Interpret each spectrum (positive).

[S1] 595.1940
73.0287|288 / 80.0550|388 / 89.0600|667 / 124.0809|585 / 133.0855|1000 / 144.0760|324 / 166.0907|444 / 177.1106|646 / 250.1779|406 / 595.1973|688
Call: Tentative composition C33H32NaO9+. Another ion of the same compound would help confirm this. tR 3.4 min.

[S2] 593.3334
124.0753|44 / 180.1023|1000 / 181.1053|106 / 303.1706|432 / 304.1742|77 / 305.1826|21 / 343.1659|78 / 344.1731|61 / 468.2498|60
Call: Tentatively Urobilinogen, CCC1=C(C)C(Cc2[nH]c(Cc3[nH]c(CC4NC(=O)C(C)=C4CC)c(C)c3CCC(=O)O)c(CCC(=O)O)c2C)NC1=O (C33H44N4O6, [M+H]+). Class: Tetrapyrroles and derivatives. (p = 0.65). tR 3.7 min.
Chance of each structure for C33H44N4O6 [M+H]+: Urobilinogen, CCC1=C(C)C(Cc2[nH]c(Cc3[nH]c(CC4NC(=O)C(C)=C4CC)c(C)c3CCC(=O)O)c(CCC(=O)O)c2C)NC1=O (0.65); CCC1=C(C)C(Cc2[nH]c(Cc3[nH]c(CC4NC(=O)C(CC)=C4C)c(C)c3CCC(=O)O)c(CCC(=O)O)c2C)NC1=O (0.06); other (0.29)
Annotated peaks: 124.0753 C7H10NO+; 180.1023 C10H14NO2+; 303.1706 C17H23N2O3+; 343.1659 C19H23N2O4+; 468.2498 C26H34N3O5+

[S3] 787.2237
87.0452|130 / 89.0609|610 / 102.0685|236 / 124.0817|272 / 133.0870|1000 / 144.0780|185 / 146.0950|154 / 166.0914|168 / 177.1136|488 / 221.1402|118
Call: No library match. No formula scored well. tR 3.2 min.

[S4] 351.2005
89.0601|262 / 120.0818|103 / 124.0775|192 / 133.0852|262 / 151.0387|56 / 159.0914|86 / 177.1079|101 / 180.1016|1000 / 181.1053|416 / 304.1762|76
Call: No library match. No formula scored well. By mass alone: 159.0914 C10H11N2+, 89.0601 C4H9O2+. tR 2.7 min.

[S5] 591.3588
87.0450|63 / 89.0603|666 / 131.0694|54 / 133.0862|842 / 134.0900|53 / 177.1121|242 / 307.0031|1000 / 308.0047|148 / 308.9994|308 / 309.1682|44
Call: Tentatively HO-PEG13-OH, OCCOCCOCCOCCOCCOCCOCCOCCOCCOCCOCCOCCOCCO (C26H54O14, [M+H]+). Class: Organooxygen compounds. (p = 0.68). tR 2.6 min.
Chance of each structure for C26H54O14 [M+H]+: HO-PEG13-OH, OCCOCCOCCOCCOCCOCCOCCOCCOCCOCCOCCOCCOCCO (0.68); other (0.32)
Annotated peaks: 87.0450 C4H7O2+; 89.0603 C4H9O2+; 133.0862 C6H13O3+; 177.1121 C8H17O4+

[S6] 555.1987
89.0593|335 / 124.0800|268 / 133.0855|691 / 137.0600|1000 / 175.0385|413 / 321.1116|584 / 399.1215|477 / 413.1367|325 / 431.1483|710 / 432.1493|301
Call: Likely formula C33H30O8 ([M+H]+, ion C33H31O8+). (p = 0.85). tR 3.4 min.
Annotated peaks: 137.0600 C8H9O2+; 175.0385 C10H7O3+; 321.1116 C20H17O4+; 431.1483 C26H23O6+

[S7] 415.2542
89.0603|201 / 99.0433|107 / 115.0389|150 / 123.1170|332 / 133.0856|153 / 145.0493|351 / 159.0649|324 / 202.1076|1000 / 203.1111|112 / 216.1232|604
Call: Tentative composition C18H39O10+. Much of the strong signal is not assigned to this ion. tR 2.5 min.

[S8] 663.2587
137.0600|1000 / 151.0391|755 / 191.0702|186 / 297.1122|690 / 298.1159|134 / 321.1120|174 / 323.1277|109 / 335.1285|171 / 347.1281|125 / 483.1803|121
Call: Tentative composition C40H39O9+. (p = 0.59). tR 3.6 min.
Annotated peaks: 137.0600 C8H9O2+; 151.0391 C8H7O3+; 191.0702 C11H11O3+; 297.1122 C18H17O4+; 321.1120 C20H17O4+; 323.1277 C20H19O4+; 335.1285 C21H19O4+; 347.1281 C22H19O4+; 483.1803 C30H27O6+

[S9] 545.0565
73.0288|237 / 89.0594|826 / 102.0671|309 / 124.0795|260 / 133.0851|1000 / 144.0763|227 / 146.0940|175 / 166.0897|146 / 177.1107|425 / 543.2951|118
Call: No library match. No formula scored well. By mass alone: 144.0763 C5H10N3O2+, 89.0594 C4H9O2+, 73.0288 C3H5O2+. tR 3.1 min.

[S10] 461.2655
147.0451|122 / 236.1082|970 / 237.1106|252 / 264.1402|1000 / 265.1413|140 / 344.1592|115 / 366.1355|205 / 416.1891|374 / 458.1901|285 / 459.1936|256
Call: Tentative composition C26H33N6O2+. tR 2.8 min.

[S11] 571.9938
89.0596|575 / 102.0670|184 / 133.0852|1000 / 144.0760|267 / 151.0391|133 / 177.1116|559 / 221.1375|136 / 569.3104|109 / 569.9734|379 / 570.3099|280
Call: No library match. No formula scored well. By mass alone: 89.0596 C4H9O2+. tR 3.0 min.

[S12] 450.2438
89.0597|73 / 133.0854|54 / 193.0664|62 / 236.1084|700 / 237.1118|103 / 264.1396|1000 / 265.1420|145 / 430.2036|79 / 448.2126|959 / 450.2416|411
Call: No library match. No formula scored well. By mass alone: 89.0597 C4H9O2+. tR 2.8 min.

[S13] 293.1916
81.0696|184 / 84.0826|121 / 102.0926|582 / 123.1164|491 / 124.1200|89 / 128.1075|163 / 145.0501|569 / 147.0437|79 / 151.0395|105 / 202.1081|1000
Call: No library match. No formula scored well. By mass alone: 128.1075 C7H14NO+, 123.1164 C9H15+, 81.0696 C6H9+. tR 2.4 min.

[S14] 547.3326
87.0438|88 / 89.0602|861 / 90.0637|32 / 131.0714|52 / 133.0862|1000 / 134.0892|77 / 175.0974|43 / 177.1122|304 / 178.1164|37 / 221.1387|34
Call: Likely dodecaethylene glycol, OCCOCCOCCOCCOCCOCCOCCOCCOCCOCCOCCOCCO (C24H50O13, [M+H]+). Class: Organooxygen compounds. (p = 0.83). tR 2.6 min.
Chance of each structure for C24H50O13 [M+H]+: dodecaethylene glycol, OCCOCCOCCOCCOCCOCCOCCOCCOCCOCCOCCOCCO (0.83); other (0.17)
Annotated peaks: 87.0438 C4H7O2+; 89.0602 C4H9O2+ (*CCOCCO); 131.0714 C6H11O3+; 133.0862 C6H13O3+ (*CCOCCOCCO); 175.0974 C8H15O4+; 177.1122 C8H17O4+ (*CCOCCOCCOCCO)

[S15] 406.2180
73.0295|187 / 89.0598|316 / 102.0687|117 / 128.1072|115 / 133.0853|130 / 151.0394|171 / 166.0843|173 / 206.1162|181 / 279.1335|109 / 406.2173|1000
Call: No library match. No formula scored well. By mass alone: 128.1072 C7H14NO+, 89.0598 C4H9O2+. tR 2.7 min.

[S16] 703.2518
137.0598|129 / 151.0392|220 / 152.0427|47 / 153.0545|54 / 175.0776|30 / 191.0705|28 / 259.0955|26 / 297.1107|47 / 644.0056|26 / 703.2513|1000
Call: Tentative composition C40H40NaO10+. A better scan would help confirm this. (p = 0.69). tR 3.8 min.
Annotated peaks: 137.0598 C8H9O2+; 151.0392 C8H7O3+; 153.0545 C8H9O3+; 191.0705 C11H11O3+; 259.0955 C13H16NaO4+; 297.1107 C16H18NaO4+; 703.2513 precursor

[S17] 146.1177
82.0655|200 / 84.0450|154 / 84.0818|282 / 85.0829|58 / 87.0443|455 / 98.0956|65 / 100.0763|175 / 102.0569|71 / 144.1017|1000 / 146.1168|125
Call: The ion is C7H16NO2+. A better scan would help confirm this. (p = 0.98). tR 0.3 min.
Annotated peaks: 82.0655 C5H8N+ (C2H8O2 lost); 84.0450 C4H6NO+ (C3H10O lost); 84.0818 C5H10N+ (C2H6O2 lost); 87.0443 C4H7O2+ (C3H9N lost); 100.0763 C5H10NO+ (C2H6O lost); 146.1168 precursor

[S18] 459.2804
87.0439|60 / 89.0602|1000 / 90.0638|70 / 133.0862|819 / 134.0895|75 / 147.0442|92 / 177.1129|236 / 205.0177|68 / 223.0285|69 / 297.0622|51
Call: Likely decaethylene glycol, OCCOCCOCCOCCOCCOCCOCCOCCOCCOCCO (C20H42O11, [M+H]+). Class: Organooxygen compounds. (p = 0.87). tR 2.6 min.
Chance of each structure for C20H42O11 [M+H]+: decaethylene glycol, OCCOCCOCCOCCOCCOCCOCCOCCOCCOCCO (0.87); other (0.13)
Annotated peaks: 87.0439 C4H7O2+; 89.0602 C4H9O2+ (*CCOCCO); 133.0862 C6H13O3+ (*CCOCCOCCO); 147.0442 C9H7O2+; 177.1129 C8H17O4+ (*CCOCCOCCOCCO)

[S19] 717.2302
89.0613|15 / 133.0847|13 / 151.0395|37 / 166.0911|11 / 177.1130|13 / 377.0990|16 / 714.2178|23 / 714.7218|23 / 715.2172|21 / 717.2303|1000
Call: The ion is C40H38NaO11+. Another ion of the same compound would help confirm this. tR 3.5 min.

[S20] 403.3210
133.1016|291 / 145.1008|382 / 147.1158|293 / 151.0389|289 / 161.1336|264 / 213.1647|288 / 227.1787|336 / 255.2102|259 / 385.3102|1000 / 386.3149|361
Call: Tentatively CC(CCC(O)CCO)C1CCC2C3C(O)CC4CC(O)CCC4(C)C3CC(O)C12C or a related isomer (C26H46O5, [M+H-2H2O]+). Class: Steroids and steroid derivatives. (p = 0.64). tR 3.5 min.
Annotated peaks: 133.1016 C10H13+; 145.1008 C11H13+; 151.0389 C8H7O3+; 161.1336 C12H17+; 213.1647 C16H21+; 255.2102 C19H27+; 385.3102 C26H41O2+ (H2O lost)

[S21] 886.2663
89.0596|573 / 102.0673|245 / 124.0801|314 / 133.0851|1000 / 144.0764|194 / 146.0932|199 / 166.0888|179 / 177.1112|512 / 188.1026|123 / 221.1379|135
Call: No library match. No formula scored well. By mass alone: 144.0764 C5H10N3O2+, 89.0596 C4H9O2+. tR 3.3 min.

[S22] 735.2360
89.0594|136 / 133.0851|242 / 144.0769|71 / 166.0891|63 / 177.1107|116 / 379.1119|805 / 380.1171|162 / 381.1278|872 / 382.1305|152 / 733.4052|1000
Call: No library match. No formula scored well. By mass alone: 144.0769 C5H10N3O2+, 89.0594 C4H9O2+. tR 3.1 min.

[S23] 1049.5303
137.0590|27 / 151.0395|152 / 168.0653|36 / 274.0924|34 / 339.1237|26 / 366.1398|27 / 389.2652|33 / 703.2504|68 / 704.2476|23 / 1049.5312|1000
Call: The ion is C52H82NaO20+. Another ion of the same compound would help confirm this. tR 3.8 min.

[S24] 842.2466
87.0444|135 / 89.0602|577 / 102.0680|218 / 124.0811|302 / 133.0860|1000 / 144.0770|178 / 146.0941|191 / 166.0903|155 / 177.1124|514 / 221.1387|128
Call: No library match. No formula scored well. By mass alone: 144.0770 C5H10N3O2+, 133.0860 C6H13O3+, 89.0602 C4H9O2+, 87.0444 C4H7O2+. tR 3.2 min.

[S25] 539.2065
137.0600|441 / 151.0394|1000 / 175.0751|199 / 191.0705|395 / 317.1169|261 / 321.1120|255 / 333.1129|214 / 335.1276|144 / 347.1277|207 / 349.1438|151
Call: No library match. Formula candidates: C25H35N2O9S+ (score 0.25, explains 100%). tR 3.7 min.

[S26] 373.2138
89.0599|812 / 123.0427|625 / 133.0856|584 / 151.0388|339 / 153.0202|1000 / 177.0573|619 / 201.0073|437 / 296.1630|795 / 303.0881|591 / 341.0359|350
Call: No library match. No formula scored well. By mass alone: 89.0599 C4H9O2+. tR 2.7 min.

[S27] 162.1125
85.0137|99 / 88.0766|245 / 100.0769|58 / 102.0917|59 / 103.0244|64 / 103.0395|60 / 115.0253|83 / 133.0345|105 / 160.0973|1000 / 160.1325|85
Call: The ion is C7H16NO3+. tR 0.2 min.

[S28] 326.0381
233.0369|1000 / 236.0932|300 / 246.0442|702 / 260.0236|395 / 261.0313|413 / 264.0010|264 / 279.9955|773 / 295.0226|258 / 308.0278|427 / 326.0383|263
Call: Likely Urothion, CSc1c(C(O)CO)sc2nc3nc(N)[nH]c(=O)c3nc12 (C11H11N5O3S2, [M+H]+). (p = 0.77). tR 2.2 min.
Chance of each structure for C11H11N5O3S2 [M+H]+: Urothion, CSc1c(C(O)CO)sc2nc3nc(N)[nH]c(=O)c3nc12 (0.77); other (0.23)
Annotated peaks: 233.0369 C9H7N5OS+•; 246.0442 C10H8N5OS+ (CH4O2S lost); 260.0236 C10H6N5O2S+ (CH6OS lost); 261.0313 C10H7N5O2S+•; 264.0010 C9H6N5OS2+ (*c1sc2nc3nc(N)[nH]c(=O)c3nc2c1SC); 279.9955 C9H6N5O2S2+ (C2H6O lost); 308.0278 C11H10N5O2S2+ (H2O lost); 326.0383 precursor

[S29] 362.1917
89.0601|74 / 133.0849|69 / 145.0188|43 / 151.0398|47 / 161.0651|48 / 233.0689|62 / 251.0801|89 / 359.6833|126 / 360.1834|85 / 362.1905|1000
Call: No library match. No formula scored well. By mass alone: 89.0601 C4H9O2+. tR 2.7 min.

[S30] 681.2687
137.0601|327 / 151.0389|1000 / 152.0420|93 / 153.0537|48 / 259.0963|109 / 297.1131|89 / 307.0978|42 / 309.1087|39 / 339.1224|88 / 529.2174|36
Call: Tentatively Ramonanin B, (rel)-, C=C1C(c2ccc(O)c(OC)c2)OC(c2ccc(O)c(OC)c2)C12CCC1=C(C2)C(c2ccc(O)c(OC)c2)OC1c1ccc(O)c(OC)c1 (C40H40O10, [M+H]+). (p = 0.68). tR 3.8 min.
Chance of each structure for C40H40O10 [M+H]+: Ramonanin B, (rel)-, C=C1C(c2ccc(O)c(OC)c2)OC(c2ccc(O)c(OC)c2)C12CCC1=C(C2)C(c2ccc(O)c(OC)c2)OC1c1ccc(O)c(OC)c1 (0.68); other (0.32)
Annotated peaks: 137.0601 C8H9O2+; 151.0389 C8H7O3+; 259.0963 C15H15O4+; 297.1131 C18H17O4+; 307.0978 C19H15O4+; 339.1224 C20H19O5+

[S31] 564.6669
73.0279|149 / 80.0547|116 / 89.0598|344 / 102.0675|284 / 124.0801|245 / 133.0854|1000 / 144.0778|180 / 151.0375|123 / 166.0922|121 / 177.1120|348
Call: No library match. No formula scored well. By mass alone: 89.0598 C4H9O2+, 73.0279 C3H5O2+. tR 3.0 min.

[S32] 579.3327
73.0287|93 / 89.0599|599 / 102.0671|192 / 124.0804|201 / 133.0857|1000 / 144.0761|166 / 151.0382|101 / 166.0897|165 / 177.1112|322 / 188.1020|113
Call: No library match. No formula scored well. By mass alone: 89.0599 C4H9O2+, 73.0287 C3H5O2+. tR 3.0 min.

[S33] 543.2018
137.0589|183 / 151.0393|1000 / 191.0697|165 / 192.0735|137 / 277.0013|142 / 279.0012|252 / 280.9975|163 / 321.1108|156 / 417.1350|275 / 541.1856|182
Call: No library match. No formula scored well. tR 3.7 min.

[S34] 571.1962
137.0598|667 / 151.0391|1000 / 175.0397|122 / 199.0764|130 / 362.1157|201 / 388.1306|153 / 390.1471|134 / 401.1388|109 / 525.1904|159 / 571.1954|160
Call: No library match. Formula candidates: C25H35N2O11S+ (score 0.17, explains 97%). Mass differences fit CH2O2 to 525.1904. tR 3.9 min.
